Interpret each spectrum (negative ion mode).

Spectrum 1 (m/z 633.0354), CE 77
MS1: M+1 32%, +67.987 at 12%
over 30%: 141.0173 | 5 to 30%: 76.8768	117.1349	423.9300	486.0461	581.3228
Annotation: Likely salt cluster ion: C16H24O16Na7-. A better scan would help confirm this. Estimated probability 0.71. tR 9.4 min.

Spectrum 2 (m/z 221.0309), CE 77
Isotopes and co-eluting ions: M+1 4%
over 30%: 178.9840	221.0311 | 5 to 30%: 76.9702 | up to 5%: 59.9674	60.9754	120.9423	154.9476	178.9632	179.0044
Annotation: Likely inorganic or metal-containing ion. Estimated probability 0.80. tR 9.4 min.

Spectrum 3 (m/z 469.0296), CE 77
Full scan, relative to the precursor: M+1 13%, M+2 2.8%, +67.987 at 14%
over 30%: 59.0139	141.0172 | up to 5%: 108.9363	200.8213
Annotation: Likely salt cluster ion: C12H18O12Na5-. Estimated probability 0.66. tR 9.4 min.

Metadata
Sample origin: Escherichia coli
MS platform: Thermo Orbitrap Exploris 240
Preparation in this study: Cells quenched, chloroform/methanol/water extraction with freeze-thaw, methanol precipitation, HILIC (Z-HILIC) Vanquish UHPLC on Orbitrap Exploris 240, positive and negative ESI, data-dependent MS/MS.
Time: 2 h
Material: bacterial cell pellet
Dose: 4x MIC
Strain: clinical isolate
Dataset: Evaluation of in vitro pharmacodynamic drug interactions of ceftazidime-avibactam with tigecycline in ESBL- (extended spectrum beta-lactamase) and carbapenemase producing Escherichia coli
